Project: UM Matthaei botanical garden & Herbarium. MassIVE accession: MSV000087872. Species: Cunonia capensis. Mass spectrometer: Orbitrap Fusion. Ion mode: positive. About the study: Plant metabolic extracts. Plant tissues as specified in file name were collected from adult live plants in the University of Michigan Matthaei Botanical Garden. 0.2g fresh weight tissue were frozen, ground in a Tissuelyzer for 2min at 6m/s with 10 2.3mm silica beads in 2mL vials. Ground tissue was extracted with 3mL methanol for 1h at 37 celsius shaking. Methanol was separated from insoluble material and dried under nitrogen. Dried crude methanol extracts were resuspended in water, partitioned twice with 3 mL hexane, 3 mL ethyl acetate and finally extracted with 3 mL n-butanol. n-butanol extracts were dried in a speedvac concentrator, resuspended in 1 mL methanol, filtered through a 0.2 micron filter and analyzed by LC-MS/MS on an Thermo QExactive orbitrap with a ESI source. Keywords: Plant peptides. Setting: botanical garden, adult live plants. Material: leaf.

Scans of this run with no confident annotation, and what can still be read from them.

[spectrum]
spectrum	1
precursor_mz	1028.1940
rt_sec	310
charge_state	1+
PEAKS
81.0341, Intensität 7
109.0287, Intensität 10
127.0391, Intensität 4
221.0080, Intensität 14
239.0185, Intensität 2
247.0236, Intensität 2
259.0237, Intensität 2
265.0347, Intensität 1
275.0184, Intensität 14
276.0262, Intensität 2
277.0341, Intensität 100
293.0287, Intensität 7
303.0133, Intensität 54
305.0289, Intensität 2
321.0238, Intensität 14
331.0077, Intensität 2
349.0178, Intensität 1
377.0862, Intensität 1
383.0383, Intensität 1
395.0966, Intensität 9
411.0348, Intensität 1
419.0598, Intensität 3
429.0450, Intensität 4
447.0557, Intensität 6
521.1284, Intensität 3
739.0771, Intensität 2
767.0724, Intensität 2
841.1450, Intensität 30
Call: C45H42NO27+; most likely C45H38O27 as [M+NH4]+. No structure assigned. Likely class: Tannins.
Ranked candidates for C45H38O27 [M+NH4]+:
0.15 CCCCOC(=O)CC1C(=O)OC2C3COC(=O)c4cc(O)c(O)c(O)c4-c4c(cc(O)c(O)c4O)C(=O)OC2C(OC(=O)c2cc(O)c(O)c4c2C1C(O)C(=O)O4)C(OC(=O)c1cc(O)c(O)c(O)c1)O3 (in silico)
0.85 none of these
Fragment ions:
81.0341 C5H5O+
109.0287 C6H5O2+
275.0184 C13H7O7+
277.0341 C13H9O7+
293.0287 C13H9O8+
321.0238 C14H9O9+
395.0966 C18H19O10+
429.0450 C20H13O11+
447.0557 C20H15O12+
841.1450 C38H33O22+

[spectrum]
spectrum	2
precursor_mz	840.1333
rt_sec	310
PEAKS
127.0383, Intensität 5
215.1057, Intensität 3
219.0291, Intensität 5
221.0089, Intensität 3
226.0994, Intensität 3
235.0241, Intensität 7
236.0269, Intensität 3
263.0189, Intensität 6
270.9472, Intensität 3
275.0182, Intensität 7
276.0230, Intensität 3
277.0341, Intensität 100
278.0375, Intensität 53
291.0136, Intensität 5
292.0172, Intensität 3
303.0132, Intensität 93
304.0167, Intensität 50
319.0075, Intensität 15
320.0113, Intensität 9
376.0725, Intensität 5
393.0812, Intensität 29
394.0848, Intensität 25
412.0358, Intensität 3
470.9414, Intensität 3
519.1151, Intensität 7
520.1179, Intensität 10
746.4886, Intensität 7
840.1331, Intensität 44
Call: The ion is C38H31O22+. The selected precursor is its M+1 isotope peak.

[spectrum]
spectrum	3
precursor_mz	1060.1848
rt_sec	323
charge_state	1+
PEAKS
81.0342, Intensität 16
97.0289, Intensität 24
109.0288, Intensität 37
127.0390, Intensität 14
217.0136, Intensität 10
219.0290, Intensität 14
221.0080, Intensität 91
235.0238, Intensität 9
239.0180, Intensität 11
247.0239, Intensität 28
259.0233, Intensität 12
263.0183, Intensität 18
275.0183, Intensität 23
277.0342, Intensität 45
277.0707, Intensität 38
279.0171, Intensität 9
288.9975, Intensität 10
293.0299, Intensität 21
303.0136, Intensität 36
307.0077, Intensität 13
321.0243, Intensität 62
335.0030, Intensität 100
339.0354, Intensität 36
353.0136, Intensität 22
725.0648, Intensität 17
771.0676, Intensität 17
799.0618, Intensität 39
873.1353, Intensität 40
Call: Ion formula probably C45H42NO29+.
Fragment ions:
81.0342 C5H5O+
97.0289 C5H5O2+
109.0288 C6H5O2+
219.0290 C11H7O5+
235.0238 C11H7O6+
239.0180 C10H7O7+
247.0239 C12H7O6+
259.0233 C13H7O6+
263.0183 C12H7O7+
275.0183 C13H7O7+
277.0342 C13H9O7+
277.0707 C14H13O6+
293.0299 C13H9O8+
307.0077 C13H7O9+
321.0243 C14H9O9+
339.0354 C14H11O10+
353.0136 C14H9O11+
725.0648 C32H21O20+
771.0676 C33H23O22+
799.0618 C34H23O23+
873.1353 C38H33O24+

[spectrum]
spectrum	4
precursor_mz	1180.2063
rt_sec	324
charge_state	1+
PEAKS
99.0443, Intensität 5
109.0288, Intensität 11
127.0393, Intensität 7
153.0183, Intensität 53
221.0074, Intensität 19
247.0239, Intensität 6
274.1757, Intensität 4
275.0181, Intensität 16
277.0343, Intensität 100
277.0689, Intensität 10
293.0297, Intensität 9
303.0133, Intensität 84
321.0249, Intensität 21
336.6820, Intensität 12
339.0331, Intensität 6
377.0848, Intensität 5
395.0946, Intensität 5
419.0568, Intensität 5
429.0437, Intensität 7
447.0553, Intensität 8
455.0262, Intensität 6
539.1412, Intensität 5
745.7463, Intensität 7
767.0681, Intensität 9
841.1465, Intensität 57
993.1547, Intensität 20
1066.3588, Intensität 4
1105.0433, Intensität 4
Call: Small ions: 109.0288 C6H5O2+.

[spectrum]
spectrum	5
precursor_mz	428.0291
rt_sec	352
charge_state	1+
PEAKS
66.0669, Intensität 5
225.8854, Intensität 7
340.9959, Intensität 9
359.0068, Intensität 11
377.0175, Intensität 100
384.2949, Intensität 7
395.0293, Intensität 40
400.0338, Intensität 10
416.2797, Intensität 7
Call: Candidate ion formulas, none certain: C24H15BrNO2+ (score 0.13, explains 72%).

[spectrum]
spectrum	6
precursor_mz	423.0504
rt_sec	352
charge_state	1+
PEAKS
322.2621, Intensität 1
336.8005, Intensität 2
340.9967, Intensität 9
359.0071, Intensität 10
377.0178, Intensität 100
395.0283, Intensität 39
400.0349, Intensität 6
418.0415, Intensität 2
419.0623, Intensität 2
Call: Not annotated.

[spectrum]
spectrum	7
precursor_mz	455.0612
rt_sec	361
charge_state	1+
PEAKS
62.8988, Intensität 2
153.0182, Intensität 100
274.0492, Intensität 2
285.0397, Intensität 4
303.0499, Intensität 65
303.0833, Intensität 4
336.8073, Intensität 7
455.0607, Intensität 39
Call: Tentatively O=C(Oc1cc(-c2oc3cc(O)cc(O)c3c(=O)c2O)ccc1O)c1cc(O)c(O)c(O)c1 or a related isomer (C22H14O11, [M+H]+).
Ranked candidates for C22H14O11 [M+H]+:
0.10 O=C(Oc1c(-c2ccc(O)c(O)c2)oc2cc(O)cc(O)c2c1=O)c1cc(O)c(O)c(O)c1
0.05 O=C(Oc1cc(-c2oc3cc(O)cc(O)c3c(=O)c2O)ccc1O)c1cc(O)c(O)c(O)c1
0.04 O=C(Oc1cc(O)c2c(=O)c(O)c(-c3ccc(O)c(O)c3)oc2c1)c1cc(O)c(O)c(O)c1
0.03 O=C(Oc1c(-c2ccc(O)c(O)c2)oc2cc(O)cc(O)c2c1=O)c1c(O)cc(O)cc1O
0.78 none of these
Fragment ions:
153.0182 C7H5O4+
303.0499 C15H11O7+
455.0607 C22H15O11+ (precursor)

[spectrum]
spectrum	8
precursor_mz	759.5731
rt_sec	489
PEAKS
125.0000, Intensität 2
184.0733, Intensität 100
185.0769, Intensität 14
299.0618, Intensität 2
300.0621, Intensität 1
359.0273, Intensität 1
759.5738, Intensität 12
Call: [M+H]+ of PC 34:2, C42H80NO8P. The selected precursor is its M+1 isotope peak.
